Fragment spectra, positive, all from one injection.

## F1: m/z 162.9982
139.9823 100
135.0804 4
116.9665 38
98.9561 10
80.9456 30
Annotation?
Reads as inorganic or metal-containing ion. RT 1.7 min.

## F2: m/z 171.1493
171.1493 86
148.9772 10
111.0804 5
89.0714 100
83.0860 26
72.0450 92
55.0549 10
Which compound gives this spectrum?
Likely formula C9H18N2O ([M+H]+, ion C9H19N2O+). RT 1.7 min.
Peak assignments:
  55.0549: C4H7+
  72.0450: C3H6NO+ loss of C6H13N
  83.0860: C6H11+ loss of C3H8N2O
  89.0714: C3H9N2O+ loss of C6H10
  111.0804: C7H11O+ loss of C2H8N2
  171.1493: C9H19N2O+ (precursor)
Structure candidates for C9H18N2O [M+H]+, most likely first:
  3-Cyclohexyl-1,1-dimethylurea, CN(C)C(=O)NC1CCCCC1, p=14%
  none of these, p=86%

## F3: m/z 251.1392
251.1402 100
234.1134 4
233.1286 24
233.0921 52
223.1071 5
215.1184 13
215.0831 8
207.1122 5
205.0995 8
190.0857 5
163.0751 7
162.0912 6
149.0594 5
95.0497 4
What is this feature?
Composition C13H19N2O3+; not identified further. RT 1.5 min.

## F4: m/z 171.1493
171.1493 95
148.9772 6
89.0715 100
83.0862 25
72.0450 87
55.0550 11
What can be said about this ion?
Likely formula C9H18N2O ([M+H]+, ion C9H19N2O+). RT 1.6 min.
Peak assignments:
  55.0550: C4H7+
  72.0450: C3H6NO+ loss of C6H13N
  83.0862: C6H11+ loss of C3H8N2O
  89.0715: C3H9N2O+ loss of C6H10
  171.1493: C9H19N2O+ (precursor)
Structure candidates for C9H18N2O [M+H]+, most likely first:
  3-Cyclohexyl-1,1-dimethylurea, CN(C)C(=O)NC1CCCCC1, p=14%
  none of these, p=86%

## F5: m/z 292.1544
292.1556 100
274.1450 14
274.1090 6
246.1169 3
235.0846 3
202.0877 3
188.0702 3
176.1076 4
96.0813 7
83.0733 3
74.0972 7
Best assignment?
Likely Befunolol, CC(=O)c1cc2cccc(OCC(O)CNC(C)C)c2o1 (C16H21NO4, [M+H]+). RT 1.5 min.
Peak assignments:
  74.0972: C4H12N+ (*CNC(C)C)
  96.0813: C6H10N+
  176.1076: C11H14NO+
  188.0702: C11H10NO2+
  202.0877: C12H12NO2+ loss of C4H10O2
  235.0846: C12H13NO4+•
  274.1450: C16H20NO3+ loss of H2O
  292.1556: C16H22NO4+ (precursor)
Structure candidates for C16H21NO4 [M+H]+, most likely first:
  Befunolol, CC(=O)c1cc2cccc(OCC(O)CNC(C)C)c2o1, p=78%
  none of these, p=22%

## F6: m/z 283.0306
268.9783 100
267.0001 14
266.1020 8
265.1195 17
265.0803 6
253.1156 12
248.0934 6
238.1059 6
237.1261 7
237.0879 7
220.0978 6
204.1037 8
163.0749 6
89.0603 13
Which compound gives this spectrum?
Unknown. RT 1.3 min.

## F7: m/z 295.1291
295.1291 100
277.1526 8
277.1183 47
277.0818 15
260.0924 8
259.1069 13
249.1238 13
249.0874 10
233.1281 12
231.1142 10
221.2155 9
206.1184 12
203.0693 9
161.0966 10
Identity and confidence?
Likely formula C14H18N2O5 ([M+H]+, ion C14H19N2O5+). RT 1.4 min.
Peak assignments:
  161.0966: C11H13O+
  206.1184: C12H16NO2+ loss of C2H3NO3
  231.1142: C13H15N2O2+ loss of CH2O2 + H2O
  249.0874: C12H13N2O4+ loss of C2H6O
  249.1238: C13H17N2O3+ loss of CH2O2
  260.0924: C14H14NO4+ loss of H2O + NH3
  277.1183: C14H17N2O4+ loss of H2O
  295.1291: C14H19N2O5+ (precursor)

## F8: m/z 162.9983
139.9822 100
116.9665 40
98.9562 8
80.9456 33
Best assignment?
Reads as inorganic or metal-containing ion. A better scan would help confirm this. RT 1.6 min.

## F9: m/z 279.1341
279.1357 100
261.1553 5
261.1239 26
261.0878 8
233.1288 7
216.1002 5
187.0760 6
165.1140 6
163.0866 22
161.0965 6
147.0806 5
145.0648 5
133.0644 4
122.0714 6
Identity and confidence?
Likely formula C14H18N2O4 ([M+H]+, ion C14H19N2O4+). RT 1.6 min.
Peak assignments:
  133.0644: C9H9O+
  145.0648: C10H9O+
  147.0806: C10H11O+
  161.0965: C11H13O+
  163.0866: C9H11N2O+
  187.0760: C12H11O2+ loss of C2H8N2O2
  233.1288: C13H17N2O2+ loss of CH2O2
  261.1239: C14H17N2O3+ loss of H2O
  279.1357: C14H19N2O4+ (precursor)

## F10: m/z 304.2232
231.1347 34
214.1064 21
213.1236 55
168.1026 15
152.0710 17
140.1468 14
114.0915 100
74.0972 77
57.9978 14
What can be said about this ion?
Fragments with one fitting formula: 114.0915 C6H12NO+. RT 1.5 min.

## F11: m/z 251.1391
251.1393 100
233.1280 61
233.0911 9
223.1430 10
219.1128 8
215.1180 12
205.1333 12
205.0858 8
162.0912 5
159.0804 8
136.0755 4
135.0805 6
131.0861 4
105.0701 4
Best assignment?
Composition C13H19N2O3+; not identified further. RT 1.7 min.

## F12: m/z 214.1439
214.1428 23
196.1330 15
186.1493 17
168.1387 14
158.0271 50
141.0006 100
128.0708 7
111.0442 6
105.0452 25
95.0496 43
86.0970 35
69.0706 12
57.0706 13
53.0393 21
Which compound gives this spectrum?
Composition C11H20NO3+; not identified further. RT 1.8 min.

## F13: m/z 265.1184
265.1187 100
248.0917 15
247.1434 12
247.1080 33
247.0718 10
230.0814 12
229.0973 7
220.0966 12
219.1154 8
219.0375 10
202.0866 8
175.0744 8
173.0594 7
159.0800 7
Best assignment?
Likely formula C13H16N2O4 ([M+H]+, ion C13H17N2O4+). RT 1.6 min.
Peak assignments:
  159.0800: C11H11O+
  173.0594: C11H9O2+ loss of C2H8N2O2
  202.0866: C12H12NO2+ loss of CH5NO2
  220.0966: C12H14NO3+ loss of CH3NO
  229.0973: C13H13N2O2+ loss of 2 H2O
  230.0814: C13H12NO3+ loss of H2O + NH3
  247.1080: C13H15N2O3+ loss of H2O
  248.0917: C13H14NO4+ loss of NH3
  265.1187: C13H17N2O4+ (precursor)
Structure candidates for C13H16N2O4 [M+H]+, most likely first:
  COc1ccc(C2=NNC(=O)CC2CO)cc1OC, p=22%
  none of these, p=78%

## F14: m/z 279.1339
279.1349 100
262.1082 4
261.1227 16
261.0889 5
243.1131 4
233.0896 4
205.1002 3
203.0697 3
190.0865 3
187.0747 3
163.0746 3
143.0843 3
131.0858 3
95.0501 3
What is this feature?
Best ion formula, uncertain: C14H19N2O4+. A better scan would help confirm this. RT 1.4 min.

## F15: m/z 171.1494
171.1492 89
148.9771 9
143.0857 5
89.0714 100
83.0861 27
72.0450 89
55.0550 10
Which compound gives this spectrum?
Likely formula C9H18N2O ([M+H]+, ion C9H19N2O+). RT 1.8 min.
Peak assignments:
  55.0550: C4H7+
  72.0450: C3H6NO+ loss of C6H13N
  83.0861: C6H11+ loss of C3H8N2O
  89.0714: C3H9N2O+ loss of C6H10
  171.1492: C9H19N2O+ (precursor)
Structure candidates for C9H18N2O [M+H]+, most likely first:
  3-Cyclohexyl-1,1-dimethylurea, CN(C)C(=O)NC1CCCCC1, p=14%
  none of these, p=86%

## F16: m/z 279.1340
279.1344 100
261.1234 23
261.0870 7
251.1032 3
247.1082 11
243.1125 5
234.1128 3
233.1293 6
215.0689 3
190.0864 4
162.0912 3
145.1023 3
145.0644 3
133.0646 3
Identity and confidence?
Best ion formula, uncertain: C14H19N2O4+. RT 1.5 min.
Peak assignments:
  133.0646: C9H9O+
  145.0644: C10H9O+
  145.1023: C11H13+
  162.0912: C10H12NO+
  190.0864: C11H12NO2+ loss of C3H7NO2
  233.1293: C13H17N2O2+ loss of CH2O2
  234.1128: C13H16NO3+ loss of CH3NO
  243.1125: C14H15N2O2+ loss of 2 H2O
  247.1082: C13H15N2O3+ loss of CH4O
  251.1032: C12H15N2O4+ loss of C2H4
  261.1234: C14H17N2O3+ loss of H2O
  279.1344: C14H19N2O4+ (precursor)

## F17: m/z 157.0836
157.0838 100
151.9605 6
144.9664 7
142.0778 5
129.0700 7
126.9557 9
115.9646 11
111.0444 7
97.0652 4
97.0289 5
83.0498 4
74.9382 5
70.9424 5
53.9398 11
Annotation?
Fragments with one fitting formula: 111.0444 C6H7O2+, 97.0289 C5H5O2+, 83.0498 C5H7O+. RT 1.7 min.

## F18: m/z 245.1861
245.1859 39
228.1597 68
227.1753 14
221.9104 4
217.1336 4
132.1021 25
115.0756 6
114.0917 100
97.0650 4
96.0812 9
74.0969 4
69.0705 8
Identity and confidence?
Likely N-(6-aminohexanoyl)-6-aminohexanoic acid, NCCCCCC(=O)NCCCCCC(=O)O (C12H24N2O3, [M+H]+). Class: Fatty Acyls. RT 1.4 min.
Peak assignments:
  69.0705: C5H9+
  74.0969: C4H12N+ (*CCCCN)
  96.0812: C6H10N+
  97.0650: C6H9O+
  114.0917: C6H12NO+ (*C(=O)CCCCCN)
  115.0756: C6H11O2+ (*CCCCCC(=O)O)
  132.1021: C6H14NO2+ (*NCCCCCC(=O)O)
  227.1753: C12H23N2O2+ loss of H2O
  228.1597: C12H22NO3+ loss of NH3
  245.1859: C12H25N2O3+ (precursor)
Structure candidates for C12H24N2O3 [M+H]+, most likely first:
  N-(6-aminohexanoyl)-6-aminohexanoic acid, NCCCCCC(=O)NCCCCCC(=O)O, p=73%
  none of these, p=27%

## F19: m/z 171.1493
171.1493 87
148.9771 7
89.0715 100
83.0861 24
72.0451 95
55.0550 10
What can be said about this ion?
Likely formula C9H18N2O ([M+H]+, ion C9H19N2O+). RT 1.4 min.
Peak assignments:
  55.0550: C4H7+
  72.0451: C3H6NO+ loss of C6H13N
  83.0861: C6H11+ loss of C3H8N2O
  89.0715: C3H9N2O+ loss of C6H10
  171.1493: C9H19N2O+ (precursor)
Structure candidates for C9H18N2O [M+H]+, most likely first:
  3-Cyclohexyl-1,1-dimethylurea, CN(C)C(=O)NC1CCCCC1, p=14%
  none of these, p=86%

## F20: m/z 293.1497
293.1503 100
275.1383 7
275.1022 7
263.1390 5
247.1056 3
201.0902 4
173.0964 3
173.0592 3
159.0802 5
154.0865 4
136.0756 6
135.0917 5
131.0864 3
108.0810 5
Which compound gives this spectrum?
Best ion formula, uncertain: C15H21N2O4+. A better scan would help confirm this. RT 1.8 min.
Peak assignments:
  108.0810: C7H10N+
  131.0864: C10H11+
  135.0917: C8H11N2+
  136.0756: C8H10NO+
  154.0865: C8H12NO2+
  159.0802: C11H11O+
  173.0592: C11H9O2+
  173.0964: C12H13O+
  263.1390: C14H19N2O3+ loss of CH2O
  293.1503: C15H21N2O4+ (precursor)

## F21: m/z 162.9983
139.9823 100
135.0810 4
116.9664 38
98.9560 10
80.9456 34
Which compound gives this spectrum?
Reads as inorganic or metal-containing ion. RT 1.5 min.

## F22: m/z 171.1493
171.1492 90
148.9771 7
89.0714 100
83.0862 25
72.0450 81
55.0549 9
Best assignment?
Likely formula C9H18N2O ([M+H]+, ion C9H19N2O+). RT 1.3 min.
Peak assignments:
  55.0549: C4H7+
  72.0450: C3H6NO+ loss of C6H13N
  83.0862: C6H11+ loss of C3H8N2O
  89.0714: C3H9N2O+ loss of C6H10
  171.1492: C9H19N2O+ (precursor)
Structure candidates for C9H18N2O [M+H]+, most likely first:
  3-Cyclohexyl-1,1-dimethylurea, CN(C)C(=O)NC1CCCCC1, p=14%
  none of these, p=86%

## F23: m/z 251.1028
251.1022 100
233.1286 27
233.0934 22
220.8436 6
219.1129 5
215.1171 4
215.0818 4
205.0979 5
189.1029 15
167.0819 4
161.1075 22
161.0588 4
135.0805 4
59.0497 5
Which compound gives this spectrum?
Composition C12H15N2O4+; not identified further. RT 1.3 min.
Peak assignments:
  59.0497: C3H7O+
  135.0805: C9H11O+
  161.1075: C10H13N2+ loss of C2H2O4
  167.0819: C8H11N2O2+ loss of C4H4O2
  189.1029: C11H13N2O+ loss of CH2O3
  205.0979: C11H13N2O2+ loss of CH2O2
  215.0818: C12H11N2O2+ loss of 2 H2O
  233.0934: C12H13N2O3+ loss of H2O
  251.1022: C12H15N2O4+ (precursor)

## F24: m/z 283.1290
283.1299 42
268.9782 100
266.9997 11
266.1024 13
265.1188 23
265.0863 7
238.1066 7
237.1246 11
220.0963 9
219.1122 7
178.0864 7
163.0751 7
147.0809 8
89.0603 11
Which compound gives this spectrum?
Best ion formula, uncertain: C13H19N2O5+. RT 1.6 min.

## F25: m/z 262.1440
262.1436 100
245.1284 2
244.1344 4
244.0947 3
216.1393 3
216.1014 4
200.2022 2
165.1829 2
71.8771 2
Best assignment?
Composition C15H20NO3+; not identified further. A better scan would help confirm this. RT 1.4 min.

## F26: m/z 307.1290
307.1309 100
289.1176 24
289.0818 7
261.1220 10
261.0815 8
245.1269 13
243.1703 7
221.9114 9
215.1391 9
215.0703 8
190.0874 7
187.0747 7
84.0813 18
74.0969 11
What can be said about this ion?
Likely formula C15H18N2O5 ([M+H]+, ion C15H19N2O5+). RT 1.5 min.

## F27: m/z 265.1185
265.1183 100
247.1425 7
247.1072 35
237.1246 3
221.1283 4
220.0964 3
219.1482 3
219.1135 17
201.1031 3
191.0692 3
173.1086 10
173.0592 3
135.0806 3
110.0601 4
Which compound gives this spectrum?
Composition C13H17N2O4+; not identified further. RT 1.4 min.

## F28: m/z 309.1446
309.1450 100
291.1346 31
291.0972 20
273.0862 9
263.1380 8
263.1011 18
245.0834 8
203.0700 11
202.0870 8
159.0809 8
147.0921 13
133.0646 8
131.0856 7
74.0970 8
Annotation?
Best ion formula, uncertain: C15H21N2O5+. RT 1.6 min.
Peak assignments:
  74.0970: C4H12N+
  131.0856: C10H11+
  133.0646: C9H9O+
  147.0921: C9H11N2+
  159.0809: C11H11O+
  202.0870: C12H12NO2+
  203.0700: C12H11O3+
  291.1346: C15H19N2O4+ loss of H2O
  309.1450: C15H21N2O5+ (precursor)

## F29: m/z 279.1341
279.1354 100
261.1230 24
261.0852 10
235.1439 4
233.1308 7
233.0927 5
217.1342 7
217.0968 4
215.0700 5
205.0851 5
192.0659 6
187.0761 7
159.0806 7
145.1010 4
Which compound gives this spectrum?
Best ion formula, uncertain: C14H19N2O4+. RT 1.8 min.
Peak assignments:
  145.1010: C11H13+
  159.0806: C11H11O+
  187.0761: C12H11O2+ loss of C2H8N2O2
  192.0659: C10H10NO3+ loss of C4H9NO
  215.0700: C13H11O3+ loss of CH8N2O
  217.0968: C12H13N2O2+ loss of C2H6O2
  217.1342: C13H17N2O+ loss of CH2O3
  233.0927: C12H13N2O3+ loss of C2H6O
  235.1439: C13H19N2O2+ loss of CO2
  279.1354: C14H19N2O4+ (precursor)

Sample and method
Source given for the study: environmental samples
Mass spectrometer: Q Exactive HF
Preparation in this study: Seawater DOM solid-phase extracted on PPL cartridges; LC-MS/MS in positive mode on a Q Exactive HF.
Material: seawater dissolved organic matter
Method: LC-MS/MS positive mode, Q Exactive HF
Extract: PPL solid-phase extraction
Setting: incubation experiment E2
Study: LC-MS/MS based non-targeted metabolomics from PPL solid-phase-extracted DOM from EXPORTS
Tags: DOM, LC-MS/MS
